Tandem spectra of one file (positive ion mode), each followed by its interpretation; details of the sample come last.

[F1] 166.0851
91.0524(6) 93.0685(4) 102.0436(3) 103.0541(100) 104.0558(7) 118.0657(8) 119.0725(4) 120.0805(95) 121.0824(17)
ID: Peaks explained: 120.0805 C8H10N+, 118.0657 C8H8N+, 103.0541 C8H7+, 91.0524 C7H7+. [M+H]+ of C9H11NO2; best candidate, uncertain: Phenylalanine, NC(Cc1ccccc1)C(=O)O. Observed at 0.6 min.
Possible structures for C9H11NO2 [M+H]+ (probability): 0.67 Phenylalanine, NC(Cc1ccccc1)C(=O)O | 0.33 something else

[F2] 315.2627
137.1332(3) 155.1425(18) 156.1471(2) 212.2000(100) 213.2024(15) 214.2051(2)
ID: Fragment formulas: 212.2000 C13H26NO+, 155.1425 C10H19O+. [M+H]+ of C17H34N2O3; best candidate, uncertain: 2-[3-(decanoylamino)propyl-dimethylazaniumyl]acetate, CCCCCCCCCC(=O)NCCC[N+](C)(C)CC(=O)[O-]. Observed at 5.1 min.
Possible structures for C17H34N2O3 [M+H]+ (probability): 0.54 2-[3-(decanoylamino)propyl-dimethylazaniumyl]acetate, CCCCCCCCCC(=O)NCCC[N+](C)(C)CC(=O)[O-] | 0.46 something else

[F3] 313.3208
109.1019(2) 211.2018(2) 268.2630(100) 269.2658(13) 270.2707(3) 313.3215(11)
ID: [M+H]+ of C19H40N2O; probably N-[3-(dimethylamino)propyl]tetradecanamide, CCCCCCCCCCCCCC(=O)NCCCN(C)C or a near isomer. Class: Fatty Acyls. Observed at 6.9 min.
Possible structures for C19H40N2O [M+H]+ (probability): 0.81 N-[3-(dimethylamino)propyl]tetradecanamide, CCCCCCCCCCCCCC(=O)NCCCN(C)C | 0.19 something else

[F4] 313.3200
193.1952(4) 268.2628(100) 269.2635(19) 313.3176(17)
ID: Tentative composition C19H41N2O+. Observed at 6.9 min.
Possible structures for C19H40N2O [M+H]+ (probability): 0.42 N-[3-(dimethylamino)propyl]tetradecanamide, CCCCCCCCCCCCCC(=O)NCCCN(C)C | 0.58 something else

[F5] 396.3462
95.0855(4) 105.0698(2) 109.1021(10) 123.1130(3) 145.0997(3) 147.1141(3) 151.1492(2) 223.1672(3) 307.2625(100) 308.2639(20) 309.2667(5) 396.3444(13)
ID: Assigned ions: 307.2625 C20H35O2+, 109.1021 C8H13+. Tentative composition C24H46NO3+. Observed at 7.9 min.
Possible structures for C24H46NO3 [M]+ (probability): 0.16 CCCCCC=CCC=CCCCCCCCC(=O)OCC[N+](C)(C)CCO (in silico) | 0.84 something else

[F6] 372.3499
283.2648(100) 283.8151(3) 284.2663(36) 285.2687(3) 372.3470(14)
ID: Tentatively 2-hexadecanoyloxyethyl-(2-hydroxyethyl)-dimethylazanium, CCCCCCCCCCCCCCCC(=O)OCC[N+](C)(C)CCO or a related isomer (C22H46NO3, [M]+). Class: Organonitrogen compounds. Observed at 8.1 min.
Possible structures for C22H46NO3 [M]+ (probability): 0.63 2-hexadecanoyloxyethyl-(2-hydroxyethyl)-dimethylazanium, CCCCCCCCCCCCCCCC(=O)OCC[N+](C)(C)CCO | 0.37 something else

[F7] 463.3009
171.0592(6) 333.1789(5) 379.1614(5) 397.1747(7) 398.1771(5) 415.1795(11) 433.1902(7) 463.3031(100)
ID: Tentative composition C25H44NaO6+. This ion alone may not settle the call. Observed at 8.2 min.

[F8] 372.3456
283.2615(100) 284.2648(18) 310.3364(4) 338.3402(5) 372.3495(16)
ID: Tentative composition C22H46NO3+. Observed at 8.3 min.

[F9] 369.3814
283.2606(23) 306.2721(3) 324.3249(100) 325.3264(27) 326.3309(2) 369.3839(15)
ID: [M+H]+ of C23H48N2O; probably Stearamidopropyl dimethylamine, CCCCCCCCCCCCCCCCCC(=O)NCCCN(C)C or a near isomer. Observed at 8.4 min.
Possible structures for C23H48N2O [M+H]+ (probability): 0.80 Stearamidopropyl dimethylamine, CCCCCCCCCCCCCCCCCC(=O)NCCCN(C)C | 0.20 something else

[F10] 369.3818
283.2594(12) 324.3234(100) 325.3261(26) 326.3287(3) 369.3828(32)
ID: [M+H]+ of C23H48N2O; probably Stearamidopropyl dimethylamine, CCCCCCCCCCCCCCCCCC(=O)NCCCN(C)C or a near isomer. Class: Fatty Acyls. Observed at 8.4 min.
Possible structures for C23H48N2O [M+H]+ (probability): 0.80 Stearamidopropyl dimethylamine, CCCCCCCCCCCCCCCCCC(=O)NCCCN(C)C | 0.20 something else

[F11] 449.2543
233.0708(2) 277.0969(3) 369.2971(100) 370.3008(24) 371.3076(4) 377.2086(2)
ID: [M+Na]+ of C20H42O7S; probably 2-[2-(2-tetradecoxyethoxy)ethoxy]ethyl hydrogen sulfate, CCCCCCCCCCCCCCOCCOCCOCCOS(=O)(=O)O or a near isomer. Class: Organic sulfuric acids and derivatives. Observed at 8.7 min.
Possible structures for C20H42O7S [M+Na]+ (probability): 0.79 2-[2-(2-tetradecoxyethoxy)ethoxy]ethyl hydrogen sulfate, CCCCCCCCCCCCCCOCCOCCOCCOS(=O)(=O)O | 0.21 something else

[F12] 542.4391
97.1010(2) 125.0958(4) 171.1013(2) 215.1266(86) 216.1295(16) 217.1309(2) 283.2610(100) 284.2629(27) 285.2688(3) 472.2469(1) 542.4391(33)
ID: Peaks explained: 283.2610 C18H35O2+, 215.1266 C11H19O4+, 125.0958 C8H13O+. Tentative composition C31H60NO6+. Observed at 8.7 min.
Possible structures for C31H60NO6 [M]+ (probability): 0.15 CCCCCCCCCCCCCCCC(=O)OCC[N+](C)(C)CCOC(=O)CCCCCCCC(=O)O (in silico) | 0.85 something else

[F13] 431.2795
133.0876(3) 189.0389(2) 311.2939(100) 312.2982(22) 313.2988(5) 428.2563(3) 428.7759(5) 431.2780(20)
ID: Ion formula C26H39O5+; adduct and structure open. This scan alone may not settle the call. Observed at 8.7 min.

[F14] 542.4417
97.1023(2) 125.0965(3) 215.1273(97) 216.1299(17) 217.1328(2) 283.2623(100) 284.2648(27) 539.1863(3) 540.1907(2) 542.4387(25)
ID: Main product ions: 283.2623 C18H35O2+, 215.1273 C11H19O4+. Tentative composition C31H60NO6+. Observed at 8.7 min.
Possible structures for C31H60NO6 [M]+ (probability): 0.15 CCCCCCCCCCCCCCCC(=O)OCC[N+](C)(C)CCOC(=O)CCCCCCCC(=O)O (in silico) | 0.85 something else

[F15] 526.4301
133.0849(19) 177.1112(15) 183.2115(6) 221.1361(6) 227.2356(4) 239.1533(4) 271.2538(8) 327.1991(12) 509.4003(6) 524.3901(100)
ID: Peaks explained: 509.4003 C27H57O8+, 327.1991 C14H31O8+. Likely formula C27H56O8 ([M+NH4]+, ion C27H60NO8+). Much of the strong signal is not assigned to this ion. Observed at 8.9 min.

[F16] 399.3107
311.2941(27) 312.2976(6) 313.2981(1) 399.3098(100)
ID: Tentatively 2-[2-[2-(2-tridecan-7-yloxyethoxy)ethoxy]ethoxy]ethanol, CCCCCCC(CCCCCC)OCCOCCOCCOCCO or a related isomer (C21H44O5, [M+Na]+). This ion alone may not settle the call. Observed at 9.0 min.

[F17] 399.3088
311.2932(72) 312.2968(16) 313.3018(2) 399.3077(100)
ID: Tentatively 2-[2-[2-(2-tridecan-7-yloxyethoxy)ethoxy]ethoxy]ethanol, CCCCCCC(CCCCCC)OCCOCCOCCOCCO or a related isomer (C21H44O5, [M+Na]+). Class: Organooxygen compounds. This ion alone may not settle the call. Observed at 9.0 min.

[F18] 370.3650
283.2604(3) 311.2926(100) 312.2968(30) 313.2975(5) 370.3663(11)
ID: [M]+ of C23H48NO2; probably Choline stearate, CCCCCCCCCCCCCCCCCC(=O)OCC[N+](C)(C)C or a near isomer. Observed at 9.2 min.
Possible structures for C23H48NO2 [M]+ (probability): 0.80 Choline stearate, CCCCCCCCCCCCCCCCCC(=O)OCC[N+](C)(C)C | 0.20 something else

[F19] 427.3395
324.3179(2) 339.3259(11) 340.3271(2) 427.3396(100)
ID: Tentatively 2-[2-[2-(2-pentadecoxyethoxy)ethoxy]ethoxy]ethanol, CCCCCCCCCCCCCCCOCCOCCOCCOCCO or a related isomer (C23H48O5, [M+Na]+). Class: Organooxygen compounds. This ion alone may not settle the call. Observed at 9.9 min.

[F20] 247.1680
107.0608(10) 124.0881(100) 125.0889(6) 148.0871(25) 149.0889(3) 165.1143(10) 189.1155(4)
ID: Peaks explained: 165.1143 C8H13N4+, 148.0871 C8H10N3+, 124.0881 C6H10N3+. Tentative composition C12H19N6+. Observed at 14.2 min.

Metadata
Study organism: Homo sapiens
Acquired on: maXis
This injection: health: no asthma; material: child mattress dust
Data set: Mattress Dust
